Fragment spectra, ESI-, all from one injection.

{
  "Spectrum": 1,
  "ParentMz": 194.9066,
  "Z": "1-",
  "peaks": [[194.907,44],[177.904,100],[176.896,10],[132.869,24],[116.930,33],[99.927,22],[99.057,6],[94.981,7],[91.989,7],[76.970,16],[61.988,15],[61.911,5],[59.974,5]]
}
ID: Reads as inorganic or metal-containing ion. Retention time: 0.3 min. Collision energy 53.

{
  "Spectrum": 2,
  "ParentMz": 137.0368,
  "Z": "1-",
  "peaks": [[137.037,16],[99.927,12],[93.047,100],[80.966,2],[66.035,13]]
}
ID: C6H5N2O2-; most likely C6H6N2O2 as [M-H]-. No structure assigned. The spectrum may be mixed. Retention time: 1.7 min. Collision energy 53.
Possible structures for C6H6N2O2 [M-H]- (probability): Urocanic acid, O=C(O)C=Cc1cnc[nH]1 (7%); 2-aminonicotinic acid, Nc1ncccc1C(=O)O (3%); none of these (90%)
Annotated peaks: m/z 137.037 precursor; m/z 93.047 C5H5N2- (loss of CO2); m/z 66.035 C4H4N- (loss of C2HNO2)

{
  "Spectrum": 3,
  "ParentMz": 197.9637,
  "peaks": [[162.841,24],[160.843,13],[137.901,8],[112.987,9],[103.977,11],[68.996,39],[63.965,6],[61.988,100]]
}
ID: Likely salt cluster ion: C2NO5F3Na-. The spectrum may be mixed. Retention time: 0.4 min. Collision energy 53.

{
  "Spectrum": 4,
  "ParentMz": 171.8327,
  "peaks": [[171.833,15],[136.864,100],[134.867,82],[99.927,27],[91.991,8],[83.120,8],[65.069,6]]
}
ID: Reads as inorganic or metal-containing ion. Retention time: 1.5 min. Collision energy 53.

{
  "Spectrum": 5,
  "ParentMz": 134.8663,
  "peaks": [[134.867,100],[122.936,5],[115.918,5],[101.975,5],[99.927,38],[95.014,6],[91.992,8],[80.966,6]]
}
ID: Reads as inorganic or metal-containing ion. Retention time: 1.2 min. Collision energy 53.

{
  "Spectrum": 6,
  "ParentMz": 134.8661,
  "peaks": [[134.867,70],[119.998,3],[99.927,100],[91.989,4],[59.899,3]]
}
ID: Reads as inorganic or metal-containing ion. The spectrum may be mixed. Retention time: 0.2 min. Collision energy 53.

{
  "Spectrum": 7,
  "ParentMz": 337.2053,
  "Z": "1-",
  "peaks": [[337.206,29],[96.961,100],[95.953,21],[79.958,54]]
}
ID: Tentative composition C16H33O5S-. Another ion of the same compound would help confirm this. Retention time: 0.8 min. Collision energy 53.
Annotated peaks: m/z 337.206 precursor; m/z 96.961 HO4S-

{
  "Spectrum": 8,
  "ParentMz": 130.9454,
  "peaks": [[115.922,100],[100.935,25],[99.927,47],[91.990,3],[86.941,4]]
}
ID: Reads as inorganic or metal-containing ion. Retention time: 1.0 min. Collision energy 53.

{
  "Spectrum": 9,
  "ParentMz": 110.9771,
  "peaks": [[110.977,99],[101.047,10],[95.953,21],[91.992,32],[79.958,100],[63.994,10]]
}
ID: Reads as inorganic or metal-containing ion. This scan alone may not settle the call. Retention time: 1.2 min. Collision energy 53.

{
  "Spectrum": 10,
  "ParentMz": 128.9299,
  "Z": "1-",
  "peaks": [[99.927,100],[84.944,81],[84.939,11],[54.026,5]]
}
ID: Reads as inorganic or metal-containing ion. The spectrum may be mixed. Retention time: 1.5 min. Collision energy 53.

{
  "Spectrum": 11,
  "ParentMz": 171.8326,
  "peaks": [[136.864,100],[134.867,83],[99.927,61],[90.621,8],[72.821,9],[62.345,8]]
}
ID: Reads as inorganic or metal-containing ion. Retention time: 0.4 min. Collision energy 53.

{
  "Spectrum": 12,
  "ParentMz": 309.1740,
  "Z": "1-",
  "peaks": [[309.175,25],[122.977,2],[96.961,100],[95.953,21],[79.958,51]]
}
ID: Tentatively C12-ae1s (tentative), CCCCCCCCCCCCOCCOS(=O)(=O)O or a related isomer (C14H30O5S, [M-H]-). Retention time: 0.8 min. Collision energy 53.
Possible structures for C14H30O5S [M-H]- (probability): C12-ae1s (tentative), CCCCCCCCCCCCOCCOS(=O)(=O)O (67%); none of these (33%)
Annotated peaks: m/z 309.175 precursor; m/z 96.961 HO4S-

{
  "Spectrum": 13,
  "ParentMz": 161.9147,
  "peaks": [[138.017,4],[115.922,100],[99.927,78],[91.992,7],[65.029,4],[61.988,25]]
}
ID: Reads as inorganic or metal-containing ion. Retention time: 0.2 min. Collision energy 53.

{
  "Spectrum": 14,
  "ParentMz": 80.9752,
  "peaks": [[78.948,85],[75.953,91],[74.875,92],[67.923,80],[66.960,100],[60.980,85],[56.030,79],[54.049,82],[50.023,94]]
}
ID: Reads as inorganic or metal-containing ion. Retention time: 1.6 min. Collision energy 53.

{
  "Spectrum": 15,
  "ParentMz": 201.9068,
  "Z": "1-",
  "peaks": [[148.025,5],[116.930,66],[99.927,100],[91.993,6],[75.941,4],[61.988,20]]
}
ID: Reads as inorganic or metal-containing ion. Retention time: 0.4 min. Collision energy 53.

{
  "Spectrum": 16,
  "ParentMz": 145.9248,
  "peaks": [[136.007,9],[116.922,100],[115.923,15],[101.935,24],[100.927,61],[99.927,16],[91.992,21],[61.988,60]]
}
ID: Reads as inorganic or metal-containing ion. Retention time: 0.3 min. Collision energy 53.

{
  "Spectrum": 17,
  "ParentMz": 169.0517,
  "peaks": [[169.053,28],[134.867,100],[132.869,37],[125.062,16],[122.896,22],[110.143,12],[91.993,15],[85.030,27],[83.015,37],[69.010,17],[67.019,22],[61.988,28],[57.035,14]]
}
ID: Losses from the precursor: CO2 to 125.062. Retention time: 1.0 min. Collision energy 53.

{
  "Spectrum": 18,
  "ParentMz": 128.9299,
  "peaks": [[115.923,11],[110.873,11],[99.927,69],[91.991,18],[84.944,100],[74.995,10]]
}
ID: Reads as inorganic or metal-containing ion. The spectrum may be mixed. Retention time: 0.4 min. Collision energy 53.

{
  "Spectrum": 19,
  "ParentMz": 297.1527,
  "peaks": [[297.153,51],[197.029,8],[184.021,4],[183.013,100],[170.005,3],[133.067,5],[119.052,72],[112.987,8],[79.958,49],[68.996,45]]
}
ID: Tentatively C10-LAS, CCCCCCC(CCC)c1ccc(S(=O)(=O)O)cc1 or a related isomer (C16H26O3S, [M-H]-). This scan alone may not settle the call. Retention time: 1.5 min. Collision energy 53.
Annotated peaks: m/z 297.153 precursor; m/z 197.029 C9H9O3S- (loss of C7H16); m/z 183.013 C8H7O3S- (loss of C8H18)

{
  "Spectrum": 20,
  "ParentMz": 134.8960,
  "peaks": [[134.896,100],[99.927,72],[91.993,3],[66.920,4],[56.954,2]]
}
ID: Reads as inorganic or metal-containing ion. Retention time: 1.4 min. Collision energy 53.

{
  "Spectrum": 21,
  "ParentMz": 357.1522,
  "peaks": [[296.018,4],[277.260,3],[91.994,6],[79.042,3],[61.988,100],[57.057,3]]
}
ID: Formula candidates: C13H29N2O5S2-, score 0.23. Retention time: 1.2 min. Collision energy 53.

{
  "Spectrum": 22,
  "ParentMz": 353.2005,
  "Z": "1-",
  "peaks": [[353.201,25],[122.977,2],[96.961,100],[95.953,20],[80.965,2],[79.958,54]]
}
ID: Tentatively 2-(2-dodecoxyethoxy)ethyl hydrogen sulfate, CCCCCCCCCCCCOCCOCCOS(=O)(=O)O or a related isomer (C16H34O6S, [M-H]-). Class: Organic sulfuric acids and derivatives. Retention time: 0.9 min. Collision energy 53.
Possible structures for C16H34O6S [M-H]- (probability): 2-(2-dodecoxyethoxy)ethyl hydrogen sulfate, CCCCCCCCCCCCOCCOCCOS(=O)(=O)O (38%); none of these (62%)
Annotated peaks: m/z 353.201 precursor; m/z 96.961 HO4S-

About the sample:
Instrument: Thermo Q Exactive Orbitrap
Sample: run type: blank
Project: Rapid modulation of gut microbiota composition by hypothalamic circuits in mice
